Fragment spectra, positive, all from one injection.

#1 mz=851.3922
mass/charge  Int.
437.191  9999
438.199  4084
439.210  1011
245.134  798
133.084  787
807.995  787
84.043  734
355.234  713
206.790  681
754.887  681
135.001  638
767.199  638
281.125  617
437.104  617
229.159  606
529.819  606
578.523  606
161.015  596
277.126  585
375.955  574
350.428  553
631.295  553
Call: Best ion formula, uncertain: C48H60NaO12+. A better scan would help confirm this. It comes off at 5.9 min.
Assigned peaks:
- m/z 355.234 C16H35O8+
- m/z 245.134 C10H22NaO5+
- m/z 229.159 C16H21O+

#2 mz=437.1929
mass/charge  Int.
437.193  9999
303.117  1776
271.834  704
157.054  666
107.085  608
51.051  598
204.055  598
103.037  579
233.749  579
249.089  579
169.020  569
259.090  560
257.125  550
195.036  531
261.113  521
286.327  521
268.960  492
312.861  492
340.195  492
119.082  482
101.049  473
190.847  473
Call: Best ion formula, uncertain: C24H30NaO6+. A better scan would help confirm this. It comes off at 6.0 min.

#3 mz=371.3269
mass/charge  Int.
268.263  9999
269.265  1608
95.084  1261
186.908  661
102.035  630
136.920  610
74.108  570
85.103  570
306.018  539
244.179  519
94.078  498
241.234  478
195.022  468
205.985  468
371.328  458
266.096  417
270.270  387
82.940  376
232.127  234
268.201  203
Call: The ion is C21H43N2O3+. A better scan would help confirm this. It comes off at 6.0 min.
Assigned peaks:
- m/z 371.328 precursor
- m/z 268.263 C17H34NO+
- m/z 102.035 C7H4N+

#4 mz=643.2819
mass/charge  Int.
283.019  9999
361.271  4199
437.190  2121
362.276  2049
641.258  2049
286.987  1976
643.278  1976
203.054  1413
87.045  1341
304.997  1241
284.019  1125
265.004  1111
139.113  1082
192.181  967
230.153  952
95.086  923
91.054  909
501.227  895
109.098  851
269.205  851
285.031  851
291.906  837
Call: A weak lead: LPI 20:4, C29H49O12P, [M+Na]+. A better scan would help confirm this. It comes off at 6.2 min.
Assigned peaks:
- m/z 643.278 precursor
- m/z 361.271 C21H38NaO3+
- m/z 283.019 C6H13NaO9P+
- m/z 139.113 C9H15O+
- m/z 95.086 C7H11+
- m/z 91.054 C7H7+
- m/z 87.045 C4H7O2+

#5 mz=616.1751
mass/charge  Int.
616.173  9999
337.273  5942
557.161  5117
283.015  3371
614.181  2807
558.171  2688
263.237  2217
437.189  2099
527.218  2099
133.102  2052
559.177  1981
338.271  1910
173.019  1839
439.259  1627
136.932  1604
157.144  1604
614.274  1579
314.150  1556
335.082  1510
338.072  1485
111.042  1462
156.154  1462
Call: Small ions: 157.144 C7H17N4+, 133.102 C10H13+. It comes off at 6.4 min.

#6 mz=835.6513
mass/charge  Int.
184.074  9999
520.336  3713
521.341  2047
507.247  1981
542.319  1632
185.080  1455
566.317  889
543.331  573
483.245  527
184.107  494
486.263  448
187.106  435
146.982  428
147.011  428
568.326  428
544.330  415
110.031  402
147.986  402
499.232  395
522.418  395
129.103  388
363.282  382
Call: A weak lead: PS O-39:1, C45H88NO9P, [M+NH4]+. It comes off at 6.4 min.

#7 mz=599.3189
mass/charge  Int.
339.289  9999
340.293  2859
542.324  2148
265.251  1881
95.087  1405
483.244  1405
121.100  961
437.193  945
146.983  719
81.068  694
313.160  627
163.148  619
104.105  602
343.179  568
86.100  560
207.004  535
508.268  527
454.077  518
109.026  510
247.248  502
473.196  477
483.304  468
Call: Likely the lipid LPI 18:1 (C27H51O12P, [M+H]+). It comes off at 6.5 min.
Assigned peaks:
- m/z 437.193 C19H34O9P+
- m/z 339.289 C21H39O3+
- m/z 313.160 C23H21O+
- m/z 265.251 C18H33O+
- m/z 207.004 C6H8O6P+
- m/z 163.148 C12H19+
- m/z 121.100 C9H13+

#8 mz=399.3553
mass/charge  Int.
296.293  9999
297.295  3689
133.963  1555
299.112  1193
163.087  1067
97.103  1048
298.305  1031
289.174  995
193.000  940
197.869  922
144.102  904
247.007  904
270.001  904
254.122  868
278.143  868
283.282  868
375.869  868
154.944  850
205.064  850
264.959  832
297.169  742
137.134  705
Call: Tentatively pendecamaine, CCCCCCCCCCCCCCCC(=O)NCCC[N+](C)(C)CC(=O)[O-] or a related isomer (C23H46N2O3, [M+H]+). A better scan would help confirm this. It comes off at 6.7 min.
Assigned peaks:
- m/z 296.293 C19H38NO+
- m/z 144.102 C7H14NO2+
Chance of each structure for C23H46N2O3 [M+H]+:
- pendecamaine, CCCCCCCCCCCCCCCC(=O)NCCC[N+](C)(C)CC(=O)[O-] (0.68)
- none of these (0.32)

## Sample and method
Organism or sample type: Homo sapiens
Acquired on: maXis
Preparation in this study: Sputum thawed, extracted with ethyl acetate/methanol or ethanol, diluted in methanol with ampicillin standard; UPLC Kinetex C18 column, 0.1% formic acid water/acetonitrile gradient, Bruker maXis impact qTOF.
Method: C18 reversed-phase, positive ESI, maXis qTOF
Material: sputum
Dataset: Cross Sectional CF Sputum Samples
